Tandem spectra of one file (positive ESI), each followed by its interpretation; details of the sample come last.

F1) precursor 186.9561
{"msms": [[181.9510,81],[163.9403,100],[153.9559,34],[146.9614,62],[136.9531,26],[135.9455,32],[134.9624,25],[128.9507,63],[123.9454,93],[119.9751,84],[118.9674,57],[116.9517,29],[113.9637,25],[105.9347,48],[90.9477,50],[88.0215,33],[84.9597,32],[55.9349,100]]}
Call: Reads as inorganic or metal-containing ion. Retention 406 s.

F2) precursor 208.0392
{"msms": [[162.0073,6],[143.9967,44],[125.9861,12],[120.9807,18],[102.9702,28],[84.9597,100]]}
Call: Likely calcium adduct ion: CaC7H10N3O2+. Retention 407 s.

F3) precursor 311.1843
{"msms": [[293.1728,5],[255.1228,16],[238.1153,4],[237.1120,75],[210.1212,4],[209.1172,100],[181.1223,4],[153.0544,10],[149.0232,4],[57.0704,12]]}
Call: Ion C17H27O5+, likely [M+H]+ of C17H26O5; structure open. Retention 403 s.
Peak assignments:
  57.0704: C4H9+
  149.0232: C8H5O3+ loss of C9H22O2
  153.0544: C8H9O3+ loss of C9H18O2
  181.1223: C11H17O2+ loss of C6H10O3
  209.1172: C12H17O3+ loss of C5H10O2
  237.1120: C13H17O4+ loss of C4H10O
  255.1228: C13H19O5+ loss of C4H8

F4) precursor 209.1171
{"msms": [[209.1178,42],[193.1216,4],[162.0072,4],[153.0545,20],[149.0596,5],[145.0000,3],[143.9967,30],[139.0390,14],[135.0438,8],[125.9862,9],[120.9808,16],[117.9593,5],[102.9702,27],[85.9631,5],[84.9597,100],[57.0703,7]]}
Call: Composition C12H17O3+; not identified further. A better scan would help confirm this. Some main peaks are unassigned, so the spectrum may be mixed. Retention 398 s.

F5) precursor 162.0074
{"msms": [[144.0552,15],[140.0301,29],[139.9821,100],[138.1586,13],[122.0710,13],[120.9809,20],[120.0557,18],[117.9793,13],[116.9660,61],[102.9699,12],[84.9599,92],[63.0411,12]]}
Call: Reads as inorganic or metal-containing ion. A better scan would help confirm this. Retention 401 s.

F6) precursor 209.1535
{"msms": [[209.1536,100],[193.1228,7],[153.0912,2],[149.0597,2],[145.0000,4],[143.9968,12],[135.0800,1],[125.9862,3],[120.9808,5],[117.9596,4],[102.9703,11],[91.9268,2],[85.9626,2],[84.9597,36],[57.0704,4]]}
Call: Ion formula probably C13H21O2+. This spectrum alone may not be enough to confirm it. Retention 396 s.

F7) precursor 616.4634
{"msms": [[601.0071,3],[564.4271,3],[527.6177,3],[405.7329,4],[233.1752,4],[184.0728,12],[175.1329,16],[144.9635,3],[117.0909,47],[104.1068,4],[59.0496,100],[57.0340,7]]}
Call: Likely PPG (10), CC(O)COC(C)COC(C)COC(C)COC(C)COC(C)COC(C)COC(C)COC(C)COC(C)CO (C30H62O11, [M+NH4]+). Likely class: Organooxygen compounds. Retention 407 s.
Possible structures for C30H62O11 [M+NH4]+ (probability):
  80% PPG (10), CC(O)COC(C)COC(C)COC(C)COC(C)COC(C)COC(C)COC(C)COC(C)COC(C)CO
  6% CC(O)COC(C)COC(C)COC(C)COC(C)COCC(C)OCC(C)OCC(C)OCC(C)OCC(C)O
  14% not listed
Peak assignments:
  57.0340: C3H5O+
  59.0496: C3H7O+
  117.0909: C6H13O2+
  175.1329: C9H19O3+
  184.0728: C9H12O4+•
  233.1752: C12H25O4+

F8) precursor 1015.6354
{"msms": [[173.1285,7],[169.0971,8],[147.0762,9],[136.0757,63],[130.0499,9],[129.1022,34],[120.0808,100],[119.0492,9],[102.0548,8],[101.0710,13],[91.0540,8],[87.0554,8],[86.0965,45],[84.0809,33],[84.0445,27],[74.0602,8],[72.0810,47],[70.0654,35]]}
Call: No confident match or formula. Retention 398 s.

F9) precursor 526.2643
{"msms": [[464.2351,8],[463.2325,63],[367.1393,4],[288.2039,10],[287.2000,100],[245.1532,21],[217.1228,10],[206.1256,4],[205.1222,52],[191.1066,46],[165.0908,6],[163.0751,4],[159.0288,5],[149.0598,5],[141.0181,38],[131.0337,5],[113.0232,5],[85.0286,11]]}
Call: Ion C26H40NO10+, likely [M+NH4]+ of C26H36O10; structure open. Likely class: Prenol lipids. Retention 399 s.
Peak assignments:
  85.0286: C4H5O2+
  113.0232: C5H5O3+
  131.0337: C5H7O4+
  141.0181: C6H5O4+
  149.0598: C9H9O2+
  159.0288: C6H7O5+
  163.0751: C10H11O2+
  165.0908: C10H13O2+
  191.1066: C12H15O2+
  205.1222: C13H17O2+
  217.1228: C14H17O2+
  245.1532: C16H21O2+
  287.2000: C19H27O2+
  367.1393: C18H23O8+ loss of C8H17NO2
  463.2325: C25H35O8+ loss of CH5NO2

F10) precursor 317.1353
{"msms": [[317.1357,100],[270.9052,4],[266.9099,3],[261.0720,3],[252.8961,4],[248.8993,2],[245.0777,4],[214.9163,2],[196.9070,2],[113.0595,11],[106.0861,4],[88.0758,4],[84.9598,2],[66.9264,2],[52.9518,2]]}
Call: Ion formula probably C16H22NaO5+. This spectrum alone may not be enough to confirm it. Retention 403 s.

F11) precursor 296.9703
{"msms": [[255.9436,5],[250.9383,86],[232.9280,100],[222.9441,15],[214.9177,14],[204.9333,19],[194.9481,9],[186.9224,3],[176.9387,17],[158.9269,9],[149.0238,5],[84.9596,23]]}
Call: Reads as inorganic or metal-containing ion. Retention 405 s.

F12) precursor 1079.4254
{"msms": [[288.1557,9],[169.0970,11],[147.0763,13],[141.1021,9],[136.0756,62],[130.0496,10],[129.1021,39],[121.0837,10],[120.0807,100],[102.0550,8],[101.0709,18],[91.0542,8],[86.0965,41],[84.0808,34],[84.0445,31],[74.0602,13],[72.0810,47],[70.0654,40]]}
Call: Not annotated. Retention 397 s.

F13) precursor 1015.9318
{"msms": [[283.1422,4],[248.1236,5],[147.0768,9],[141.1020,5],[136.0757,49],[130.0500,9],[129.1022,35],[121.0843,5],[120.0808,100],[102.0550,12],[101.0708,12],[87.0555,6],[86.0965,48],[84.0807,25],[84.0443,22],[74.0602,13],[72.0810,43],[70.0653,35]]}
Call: No annotation. Retention 401 s.

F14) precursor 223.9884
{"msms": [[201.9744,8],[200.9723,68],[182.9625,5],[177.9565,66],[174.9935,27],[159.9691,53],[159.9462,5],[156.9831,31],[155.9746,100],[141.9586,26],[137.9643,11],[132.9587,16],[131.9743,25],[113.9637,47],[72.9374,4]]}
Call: Reads as inorganic or metal-containing ion. Retention 409 s.

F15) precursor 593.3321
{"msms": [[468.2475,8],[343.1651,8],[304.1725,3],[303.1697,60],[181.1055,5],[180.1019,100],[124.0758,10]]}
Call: Tentatively Urobilinogen, CCC1=C(C)C(Cc2[nH]c(Cc3[nH]c(CC4NC(=O)C(C)=C4CC)c(C)c3CCC(=O)O)c(CCC(=O)O)c2C)NC1=O (C33H44N4O6, [M+H]+). Likely class: Tetrapyrroles and derivatives. Retention 397 s.
Possible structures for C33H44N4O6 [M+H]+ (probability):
  69% Urobilinogen, CCC1=C(C)C(Cc2[nH]c(Cc3[nH]c(CC4NC(=O)C(C)=C4CC)c(C)c3CCC(=O)O)c(CCC(=O)O)c2C)NC1=O
  6% CCC1=C(C)C(Cc2[nH]c(Cc3[nH]c(CC4NC(=O)C(CC)=C4C)c(C)c3CCC(=O)O)c(CCC(=O)O)c2C)NC1=O
  25% not listed
Peak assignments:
  124.0758: C7H10NO+
  180.1019: C10H14NO2+
  303.1697: C17H23N2O3+
  343.1651: C19H23N2O4+
  468.2475: C26H34N3O5+ loss of C7H11NO

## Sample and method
Species: Homo sapiens
Mass spectrometer: Q Exactive
Extract: 80% ethanol
Dose: dilution factor 0.5
Method: C18 Polar column, Q Exactive, LC-MS/MS
Material: serum (NIST SRM 1950)
Data set: NIST 1950 Serum SRM serial dilution analyzed with Feature Based Molecular Networking
Repository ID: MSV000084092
